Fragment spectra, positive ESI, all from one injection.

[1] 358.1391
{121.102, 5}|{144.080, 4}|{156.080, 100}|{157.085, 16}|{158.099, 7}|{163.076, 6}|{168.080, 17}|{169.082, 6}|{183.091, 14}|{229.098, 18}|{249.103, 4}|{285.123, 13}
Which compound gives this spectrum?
Best ion formula, uncertain: C18H20N3O5+. RT = 2.4 min.
Peaks: 285.123 C16H17N2O3+ | 249.103 C16H13N2O+ | 229.098 C13H13N2O2+ | 183.091 C12H11N2+ | 168.080 C12H10N+ | 163.076 C10H11O2+ | 156.080 C11H10N+ | 144.080 C10H10N+ | 121.102 C9H13+

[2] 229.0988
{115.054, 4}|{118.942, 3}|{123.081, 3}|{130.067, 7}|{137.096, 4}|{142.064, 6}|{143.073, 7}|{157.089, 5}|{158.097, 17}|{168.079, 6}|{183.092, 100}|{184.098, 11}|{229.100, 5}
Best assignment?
Tentatively CC1=NC(C(=O)O)Cc2c1[nH]c1ccccc21 (C13H12N2O2, [M+H]+). RT = 2.9 min.
Possible structures for C13H12N2O2 [M+H]+ (probability): 69% CC1=NC(C(=O)O)Cc2c1[nH]c1ccccc21 | 31% something else
Peaks: 229.100 precursor | 183.092 C12H11N2+ | 158.097 C11H12N+ | 142.064 C10H8N+ | 130.067 C9H8N+

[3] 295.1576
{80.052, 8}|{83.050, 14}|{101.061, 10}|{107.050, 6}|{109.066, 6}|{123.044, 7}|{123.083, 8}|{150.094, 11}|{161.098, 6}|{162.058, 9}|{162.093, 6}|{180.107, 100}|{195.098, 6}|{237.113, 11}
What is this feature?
Small ions: 109.066 C7H9O+, 101.061 C5H9O2+. RT = 3.2 min

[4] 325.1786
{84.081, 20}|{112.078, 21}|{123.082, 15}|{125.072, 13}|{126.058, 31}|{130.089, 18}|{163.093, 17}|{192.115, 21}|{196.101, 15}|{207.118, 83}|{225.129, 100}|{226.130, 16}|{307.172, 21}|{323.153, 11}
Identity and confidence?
Small ions: 84.081 C5H10N+. Possible markers: 84.081 (lysine or pipecolate immonium). RT = 3.3 min

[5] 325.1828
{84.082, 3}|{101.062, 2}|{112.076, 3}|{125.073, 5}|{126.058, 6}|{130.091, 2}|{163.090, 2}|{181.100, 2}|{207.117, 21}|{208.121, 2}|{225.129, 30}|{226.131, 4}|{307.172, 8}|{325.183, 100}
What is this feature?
Mass differences fit H2O to 307.172. Small ions: 125.073 C6H9N2O+, 84.082 C5H10N+. RT = 3.3 min

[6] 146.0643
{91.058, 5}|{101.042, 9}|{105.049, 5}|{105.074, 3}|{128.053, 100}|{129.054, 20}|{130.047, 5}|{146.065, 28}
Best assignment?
Best ion formula, uncertain: C6H12NOS+. The call may need more than this one scan. RT = 3.5 min.
Peaks: 146.065 precursor | 128.053 C6H10NS+ | 101.042 C5H9S+ | 91.058 C4H11S+

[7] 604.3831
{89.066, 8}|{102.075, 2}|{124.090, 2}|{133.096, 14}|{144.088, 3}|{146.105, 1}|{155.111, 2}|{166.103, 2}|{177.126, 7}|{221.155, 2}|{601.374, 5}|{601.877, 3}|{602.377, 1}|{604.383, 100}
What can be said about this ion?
Small ions: 133.096 C5H13N2O2+. RT = 4.4 min

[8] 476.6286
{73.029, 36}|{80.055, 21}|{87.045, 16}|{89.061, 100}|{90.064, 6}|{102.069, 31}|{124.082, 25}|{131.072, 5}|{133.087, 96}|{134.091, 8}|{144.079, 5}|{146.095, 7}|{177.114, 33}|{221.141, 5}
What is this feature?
Small ions: 89.061 C4H9O2+, 87.045 C4H7O2+, 73.029 C3H5O2+. Possible markers: 89.061 (polyethylene glycol unit). RT = 4.5 min

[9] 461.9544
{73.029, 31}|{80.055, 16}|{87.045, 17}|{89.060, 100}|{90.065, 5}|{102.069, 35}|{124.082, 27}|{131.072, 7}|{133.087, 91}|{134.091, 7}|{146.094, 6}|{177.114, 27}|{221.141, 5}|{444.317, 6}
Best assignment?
Small ions: 89.060 C4H9O2+, 87.045 C4H7O2+, 73.029 C3H5O2+. Possible markers: 89.060 (polyethylene glycol unit). RT = 4.5 min

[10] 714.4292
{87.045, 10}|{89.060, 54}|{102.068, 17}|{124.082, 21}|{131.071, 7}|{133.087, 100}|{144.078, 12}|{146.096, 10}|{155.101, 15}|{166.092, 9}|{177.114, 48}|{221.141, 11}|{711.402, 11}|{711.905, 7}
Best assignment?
Small ions: 89.060 C4H9O2+, 87.045 C4H7O2+. Possible markers: 89.060 (polyethylene glycol unit). RT = 4.5 min

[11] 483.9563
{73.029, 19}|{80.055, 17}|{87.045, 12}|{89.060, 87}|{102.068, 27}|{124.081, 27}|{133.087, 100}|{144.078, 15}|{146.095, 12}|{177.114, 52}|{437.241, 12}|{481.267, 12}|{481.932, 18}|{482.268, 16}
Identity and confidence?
Small ions: 89.060 C4H9O2+, 87.045 C4H7O2+, 73.029 C3H5O2+. Possible markers: 89.060 (polyethylene glycol unit). RT = 4.5 min

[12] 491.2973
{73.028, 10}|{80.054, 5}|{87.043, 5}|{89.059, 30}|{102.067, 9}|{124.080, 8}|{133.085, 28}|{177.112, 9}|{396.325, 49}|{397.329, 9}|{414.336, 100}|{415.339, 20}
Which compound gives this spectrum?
Small ions: 89.059 C4H9O2+, 87.043 C4H7O2+, 73.028 C3H5O2+. Possible markers: 89.059 (polyethylene glycol unit). RT = 4.6 min

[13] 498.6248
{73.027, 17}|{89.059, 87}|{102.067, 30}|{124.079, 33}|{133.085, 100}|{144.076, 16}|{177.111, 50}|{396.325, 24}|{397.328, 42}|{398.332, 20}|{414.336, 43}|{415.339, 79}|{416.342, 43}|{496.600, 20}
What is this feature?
Small ions: 89.059 C4H9O2+, 73.027 C3H5O2+. Possible markers: 89.059 (polyethylene glycol unit). RT = 4.6 min

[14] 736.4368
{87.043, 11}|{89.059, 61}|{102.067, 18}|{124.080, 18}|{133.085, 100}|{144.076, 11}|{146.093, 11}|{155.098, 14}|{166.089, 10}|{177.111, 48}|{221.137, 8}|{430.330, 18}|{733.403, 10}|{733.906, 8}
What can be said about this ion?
Small ions: 89.059 C4H9O2+, 87.043 C4H7O2+. Possible markers: 89.059 (polyethylene glycol unit). RT = 4.6 min

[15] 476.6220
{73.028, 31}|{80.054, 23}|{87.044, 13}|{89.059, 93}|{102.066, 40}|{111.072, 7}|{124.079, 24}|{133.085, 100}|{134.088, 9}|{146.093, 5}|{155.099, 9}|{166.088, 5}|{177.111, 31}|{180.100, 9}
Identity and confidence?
Small ions: 89.059 C4H9O2+, 87.044 C4H7O2+, 73.028 C3H5O2+. Possible markers: 89.059 (polyethylene glycol unit). RT = 4.6 min

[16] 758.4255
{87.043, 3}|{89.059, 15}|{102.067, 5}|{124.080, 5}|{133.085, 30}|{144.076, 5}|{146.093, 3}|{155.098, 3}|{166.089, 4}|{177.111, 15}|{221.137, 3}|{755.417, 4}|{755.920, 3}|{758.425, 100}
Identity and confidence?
Small ions: 89.059 C4H9O2+, 87.043 C4H7O2+. Possible markers: 89.059 (polyethylene glycol unit). RT = 4.6 min

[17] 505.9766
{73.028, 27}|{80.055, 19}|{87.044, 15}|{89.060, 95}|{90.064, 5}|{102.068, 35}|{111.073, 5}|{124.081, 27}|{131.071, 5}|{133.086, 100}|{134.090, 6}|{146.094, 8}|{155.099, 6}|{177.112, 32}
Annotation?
Small ions: 89.060 C4H9O2+, 87.044 C4H7O2+, 73.028 C3H5O2+. Possible markers: 89.060 (polyethylene glycol unit). RT = 4.6 min

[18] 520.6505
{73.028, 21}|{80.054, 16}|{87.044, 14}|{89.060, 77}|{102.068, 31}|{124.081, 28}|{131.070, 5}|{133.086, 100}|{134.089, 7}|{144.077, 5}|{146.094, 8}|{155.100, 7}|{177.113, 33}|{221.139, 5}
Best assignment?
Small ions: 89.060 C4H9O2+, 87.044 C4H7O2+, 73.028 C3H5O2+. Possible markers: 89.060 (polyethylene glycol unit). RT = 4.6 min

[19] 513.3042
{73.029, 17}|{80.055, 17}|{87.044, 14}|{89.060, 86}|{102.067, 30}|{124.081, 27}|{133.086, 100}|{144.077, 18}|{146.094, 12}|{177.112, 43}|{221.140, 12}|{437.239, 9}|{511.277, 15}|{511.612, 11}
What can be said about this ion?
Small ions: 89.060 C4H9O2+, 87.044 C4H7O2+, 73.029 C3H5O2+. Possible markers: 89.060 (polyethylene glycol unit). RT = 4.6 min

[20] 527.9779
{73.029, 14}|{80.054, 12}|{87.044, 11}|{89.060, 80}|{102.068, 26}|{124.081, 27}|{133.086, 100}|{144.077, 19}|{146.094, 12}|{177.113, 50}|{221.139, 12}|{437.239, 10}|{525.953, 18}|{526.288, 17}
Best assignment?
Small ions: 89.060 C4H9O2+, 87.044 C4H7O2+, 73.029 C3H5O2+. Possible markers: 89.060 (polyethylene glycol unit). RT = 4.6 min

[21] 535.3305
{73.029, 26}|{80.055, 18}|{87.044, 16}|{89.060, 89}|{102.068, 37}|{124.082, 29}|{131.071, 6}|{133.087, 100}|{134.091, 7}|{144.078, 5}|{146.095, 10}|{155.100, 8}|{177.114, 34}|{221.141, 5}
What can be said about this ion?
Small ions: 89.060 C4H9O2+, 87.044 C4H7O2+, 73.029 C3H5O2+. Possible markers: 89.060 (polyethylene glycol unit). RT = 4.6 min

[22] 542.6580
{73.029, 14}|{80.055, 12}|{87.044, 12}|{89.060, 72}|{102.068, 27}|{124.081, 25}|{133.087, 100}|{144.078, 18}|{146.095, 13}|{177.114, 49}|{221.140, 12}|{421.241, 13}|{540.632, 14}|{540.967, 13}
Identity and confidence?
Small ions: 89.060 C4H9O2+, 87.044 C4H7O2+, 73.029 C3H5O2+. Possible markers: 89.060 (polyethylene glycol unit). RT = 4.6 min

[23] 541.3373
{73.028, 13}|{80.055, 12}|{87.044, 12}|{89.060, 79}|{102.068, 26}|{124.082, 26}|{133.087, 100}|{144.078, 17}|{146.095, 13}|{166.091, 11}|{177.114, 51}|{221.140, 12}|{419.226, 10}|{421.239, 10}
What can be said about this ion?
Small ions: 89.060 C4H9O2+, 87.044 C4H7O2+, 73.028 C3H5O2+. Possible markers: 89.060 (polyethylene glycol unit). RT = 4.6 min

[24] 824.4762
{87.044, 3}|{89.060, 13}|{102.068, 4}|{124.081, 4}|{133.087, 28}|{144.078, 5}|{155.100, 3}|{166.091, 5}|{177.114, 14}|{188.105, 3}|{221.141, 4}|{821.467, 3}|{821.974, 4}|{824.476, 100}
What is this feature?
Small ions: 89.060 C4H9O2+, 87.044 C4H7O2+. Possible markers: 89.060 (polyethylene glycol unit). RT = 4.6 min

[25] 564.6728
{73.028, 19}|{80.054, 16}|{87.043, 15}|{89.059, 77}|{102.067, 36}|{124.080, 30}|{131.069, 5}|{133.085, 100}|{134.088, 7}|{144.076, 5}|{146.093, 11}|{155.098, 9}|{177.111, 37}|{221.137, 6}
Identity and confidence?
Small ions: 89.059 C4H9O2+, 87.043 C4H7O2+, 73.028 C3H5O2+. Possible markers: 89.059 (polyethylene glycol unit). RT = 4.6 min

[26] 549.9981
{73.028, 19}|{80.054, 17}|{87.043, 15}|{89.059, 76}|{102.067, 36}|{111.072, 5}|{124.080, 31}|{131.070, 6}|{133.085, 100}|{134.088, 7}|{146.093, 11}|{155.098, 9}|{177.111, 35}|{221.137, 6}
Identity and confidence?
Small ions: 89.059 C4H9O2+, 87.043 C4H7O2+, 73.028 C3H5O2+. Possible markers: 89.059 (polyethylene glycol unit). RT = 4.6 min

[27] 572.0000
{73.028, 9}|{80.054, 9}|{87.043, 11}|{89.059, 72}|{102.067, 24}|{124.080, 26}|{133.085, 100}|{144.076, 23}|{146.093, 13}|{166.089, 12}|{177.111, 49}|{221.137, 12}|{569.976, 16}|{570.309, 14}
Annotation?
Small ions: 89.059 C4H9O2+, 87.043 C4H7O2+, 73.028 C3H5O2+. Possible markers: 89.059 (polyethylene glycol unit). RT = 4.6 min

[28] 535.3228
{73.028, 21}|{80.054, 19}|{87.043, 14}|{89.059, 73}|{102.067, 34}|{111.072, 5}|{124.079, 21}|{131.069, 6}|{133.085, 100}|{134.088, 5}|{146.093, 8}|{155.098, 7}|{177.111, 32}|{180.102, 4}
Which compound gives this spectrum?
Small ions: 89.059 C4H9O2+, 87.043 C4H7O2+, 73.028 C3H5O2+. Possible markers: 89.059 (polyethylene glycol unit). RT = 4.6 min

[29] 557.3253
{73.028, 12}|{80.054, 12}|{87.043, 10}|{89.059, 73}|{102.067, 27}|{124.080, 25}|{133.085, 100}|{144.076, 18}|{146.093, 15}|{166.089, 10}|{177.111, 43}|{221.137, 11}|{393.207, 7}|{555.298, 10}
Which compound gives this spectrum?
Small ions: 89.059 C4H9O2+, 87.043 C4H7O2+, 73.028 C3H5O2+. Possible markers: 89.059 (polyethylene glycol unit). RT = 4.6 min

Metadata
Source: Homo sapiens
Mass spectrometer: maXis
Study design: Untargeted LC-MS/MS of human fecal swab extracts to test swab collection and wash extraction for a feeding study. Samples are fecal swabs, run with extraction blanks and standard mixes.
Method: C18 RP-UHPLC, positive ESI, Bruker maXis Impact HD
Material: feces (swab extract)
Extract: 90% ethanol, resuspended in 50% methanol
Title: feeding study
